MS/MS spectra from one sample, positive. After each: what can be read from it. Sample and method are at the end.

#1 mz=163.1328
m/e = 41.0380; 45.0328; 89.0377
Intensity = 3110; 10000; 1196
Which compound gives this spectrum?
Likely formula C8H18O3 ([M+H]+, ion C8H19O3+). Confidence 0.81. tR 313 s.
Peaks: 45.0328 C2H5O+ (C6H14O2 lost) | 41.0380 C3H5+ (C5H14O3 lost)
Candidates for C8H18O3 [M+H]+, with the chance of each: CC(O)CCOCCC(C)O: 16% | not listed: 84%

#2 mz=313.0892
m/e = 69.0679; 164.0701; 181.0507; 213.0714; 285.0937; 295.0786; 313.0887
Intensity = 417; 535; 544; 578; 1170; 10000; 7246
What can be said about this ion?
Tentative composition C12H18NaO8+. This scan alone may not settle the call. Confidence 0.69. tR 254 s.
Peaks: 313.0887 C12H18NaO8+ precursor | 295.0786 C12H16NaO7+ (H2O lost) | 285.0937 C11H18NaO7+ (CO lost)

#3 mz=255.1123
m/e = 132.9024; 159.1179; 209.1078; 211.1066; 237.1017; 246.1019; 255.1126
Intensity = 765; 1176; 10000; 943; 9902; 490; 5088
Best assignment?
Likely formula C15H14N2O2 ([M+H]+, ion C15H15N2O2+). Confidence 0.74. tR 268 s.
Peaks: 255.1126 C15H15N2O2+ precursor | 237.1017 C15H13N2O+ (H2O lost) | 209.1078 C14H13N2+ (CH2O2 lost)

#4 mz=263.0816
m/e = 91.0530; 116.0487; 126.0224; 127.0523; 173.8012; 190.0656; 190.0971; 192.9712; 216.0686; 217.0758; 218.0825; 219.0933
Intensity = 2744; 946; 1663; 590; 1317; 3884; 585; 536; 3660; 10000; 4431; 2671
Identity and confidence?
Mass differences fit CH2O2 to 217.0758. Small ions: 116.0487 C8H6N+. tR 287 s.

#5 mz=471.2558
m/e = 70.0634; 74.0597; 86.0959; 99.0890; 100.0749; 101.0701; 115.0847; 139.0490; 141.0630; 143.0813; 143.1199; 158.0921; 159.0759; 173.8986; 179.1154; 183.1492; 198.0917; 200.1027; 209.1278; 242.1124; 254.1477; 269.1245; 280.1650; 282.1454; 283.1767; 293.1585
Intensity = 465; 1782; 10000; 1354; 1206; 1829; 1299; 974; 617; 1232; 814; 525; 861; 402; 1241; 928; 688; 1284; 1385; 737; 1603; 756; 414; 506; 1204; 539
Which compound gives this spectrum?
Small ions: 159.0759 C6H11N2O3+, 158.0921 C6H12N3O2+, 143.0813 C6H11N2O2+, 86.0959 C5H12N+, 74.0597 C3H8NO+. Commonly read as 86.0959 (leucine or isoleucine immonium), though other structures fit. tR 261 s.

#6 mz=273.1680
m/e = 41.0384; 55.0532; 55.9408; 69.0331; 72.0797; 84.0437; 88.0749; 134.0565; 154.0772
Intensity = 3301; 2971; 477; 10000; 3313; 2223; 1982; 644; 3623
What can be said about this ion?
Small ions: 88.0749 C4H10NO+, 84.0437 C4H6NO+, 69.0331 C4H5O+, 41.0384 C3H5+. Commonly read as 84.0437 (glutamate or glutamine fragment), though other structures fit. tR 287 s.

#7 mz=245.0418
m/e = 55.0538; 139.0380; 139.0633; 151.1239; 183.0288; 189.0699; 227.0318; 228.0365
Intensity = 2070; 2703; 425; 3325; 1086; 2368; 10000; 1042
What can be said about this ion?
Tentative composition C11H10NaO5+. Confidence 0.51. tR 296 s.
Peaks: 227.0318 C11H8NaO4+ (H2O lost) | 183.0288 C8H7O5+ (C3H3Na lost) | 139.0380 C7H7O3+ (C4H3NaO2 lost) | 55.0538 C4H7+ (C7H3NaO5 lost)

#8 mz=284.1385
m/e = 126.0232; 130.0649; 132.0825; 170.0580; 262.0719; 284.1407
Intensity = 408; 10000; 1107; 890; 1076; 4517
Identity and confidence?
Likely cyclo(L-Trp-L-Pro), O=C1NC(Cc2c[nH]c3ccccc23)C(=O)N2CCCC12 or a close isomer (C16H17N3O2, [M+H]+). Class: Carboxylic acids and derivatives. This scan alone may not settle the call. Confidence 0.83. tR 318 s.
Peaks: 284.1407 C16H18N3O2+ precursor | 130.0649 C9H8N+ (C7H10N2O2 lost)
Candidates for C16H17N3O2 [M+H]+, with the chance of each: cyclo(L-Trp-L-Pro), O=C1NC(Cc2c[nH]c3ccccc23)C(=O)N2CCCC12: 83% | not listed: 17%

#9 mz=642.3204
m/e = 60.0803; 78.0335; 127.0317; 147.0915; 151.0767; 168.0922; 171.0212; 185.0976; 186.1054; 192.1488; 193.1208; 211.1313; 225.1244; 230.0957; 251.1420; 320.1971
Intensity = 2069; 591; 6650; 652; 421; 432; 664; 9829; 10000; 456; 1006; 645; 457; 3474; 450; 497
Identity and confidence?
Small ions: 147.0915 C9H11N2+, 78.0335 C5H4N+, 60.0803 C3H10N+. tR 314 s.

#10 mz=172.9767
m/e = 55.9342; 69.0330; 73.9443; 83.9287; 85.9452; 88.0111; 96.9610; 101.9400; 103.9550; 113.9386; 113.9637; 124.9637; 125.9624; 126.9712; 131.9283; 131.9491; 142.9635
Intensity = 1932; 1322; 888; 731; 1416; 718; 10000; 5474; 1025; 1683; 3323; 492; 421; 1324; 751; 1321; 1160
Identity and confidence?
Reads as inorganic or metal-containing ion. Confidence 0.80. tR 283 s.

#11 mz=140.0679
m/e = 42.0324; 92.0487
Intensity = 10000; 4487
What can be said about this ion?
Tentative composition C5H11NNaO2+. This scan alone may not settle the call. tR 298 s.

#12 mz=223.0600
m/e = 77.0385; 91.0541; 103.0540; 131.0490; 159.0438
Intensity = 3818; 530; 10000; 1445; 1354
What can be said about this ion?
Tentatively 2-Succinylbenzoate, O=C(O)CCC(=O)c1ccccc1C(=O)O (C11H10O5, [M+H]+). Confidence 0.63. tR 296 s.
Peaks: 159.0438 C10H7O2+ (CH2O2 + H2O lost) | 131.0490 C9H7O+ (C2H4O4 lost) | 103.0540 C8H7+ (C3H4O5 lost) | 91.0541 C7H7+ (C4H4O5 lost) | 77.0385 C6H5+ (C5H6O5 lost)
Candidates for C11H10O5 [M+H]+, with the chance of each: 2-Succinylbenzoate, O=C(O)CCC(=O)c1ccccc1C(=O)O: 63% | Ochratoxin beta, CC1Cc2ccc(C(=O)O)c(O)c2C(=O)O1: 4% | 3-(oxiran-2-ylmethyl)phthalic acid, O=C(O)c1cccc(CC2CO2)c1C(=O)O: 3% | not listed: 30%

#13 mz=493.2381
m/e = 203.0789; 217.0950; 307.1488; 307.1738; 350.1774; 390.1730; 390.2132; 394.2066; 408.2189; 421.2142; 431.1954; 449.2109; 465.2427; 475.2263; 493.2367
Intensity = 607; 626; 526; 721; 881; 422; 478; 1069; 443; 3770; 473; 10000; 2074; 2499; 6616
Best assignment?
Tentative composition C20H34N6NaO7+. Confidence 0.57. tR 259 s.
Peaks: 493.2367 C20H34N6NaO7+ precursor | 475.2263 C20H32N6NaO6+ (H2O lost) | 465.2427 C19H34N6NaO6+ (CO lost) | 449.2109 C18H30N6NaO6+ (C2H4O lost) | 390.2132 C19H28N5O4+ (CH6NNaO3 lost) | 390.1730 C16H25N5NaO5+ (C4H9NO2 lost) | 217.0950 C10H14N2NaO2+ | 203.0789 C9H12N2NaO2+

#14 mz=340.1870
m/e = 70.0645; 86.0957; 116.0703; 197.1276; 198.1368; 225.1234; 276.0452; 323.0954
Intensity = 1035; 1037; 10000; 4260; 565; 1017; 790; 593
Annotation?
Tentatively CCC(C)C(NC(=O)C1CCC(=O)N1)C(=O)N1CCCC1C(=O)O or a related isomer (C16H25N3O5, [M+H]+). Confidence 0.59. tR 264 s.
Peaks: 225.1234 C11H17N2O3+ (C5H9NO2 lost) | 197.1276 C10H17N2O2+ (C6H9NO3 lost) | 116.0703 C5H10NO2+ | 86.0957 C5H12N+ | 70.0645 C4H8N+
Candidates for C16H25N3O5 [M+H]+, with the chance of each: CCC(C)C(NC(=O)C1CCC(=O)N1)C(=O)N1CCCC1C(=O)O: 59% | CC(C)CC(NC(=O)C1CCC(=O)N1)C(=O)N1CCCC1C(=O)O: 11% | not listed: 30%

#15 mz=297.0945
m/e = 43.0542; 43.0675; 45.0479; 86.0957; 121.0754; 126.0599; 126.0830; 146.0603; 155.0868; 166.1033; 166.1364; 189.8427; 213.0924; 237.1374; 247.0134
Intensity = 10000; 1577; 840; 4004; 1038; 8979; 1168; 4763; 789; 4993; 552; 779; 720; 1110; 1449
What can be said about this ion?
Small ions: 121.0754 C7H9N2+, 86.0957 C5H12N+, 43.0542 C3H7+. Commonly read as 86.0957 (leucine or isoleucine immonium), though other structures fit. tR 282 s.

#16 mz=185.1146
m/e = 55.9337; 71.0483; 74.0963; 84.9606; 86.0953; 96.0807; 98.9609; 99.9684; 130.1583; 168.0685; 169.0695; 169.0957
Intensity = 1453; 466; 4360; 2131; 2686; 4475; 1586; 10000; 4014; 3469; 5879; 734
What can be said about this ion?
Reads as inorganic or metal-containing ion. This scan alone may not settle the call. Confidence 0.78. tR 290 s.

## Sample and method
Species: Aspergillus section Flavi
MS platform: Agilent Quadrupole Time-of-Flight LC/MS
Study design: Twenty-eight Aspergillus section Flavi species, one representative strain each, were grown on CYA agar and extracted to compare their secondary metabolite profiles. LC-MS/MS with molecular networking and in-house dereplication was used to map chemodiversity against taxonomy.
Extract: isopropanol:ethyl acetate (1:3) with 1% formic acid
Material: agar culture plugs
Medium: Czapek yeast agar (CYA)
Time: 7 days
Dataset: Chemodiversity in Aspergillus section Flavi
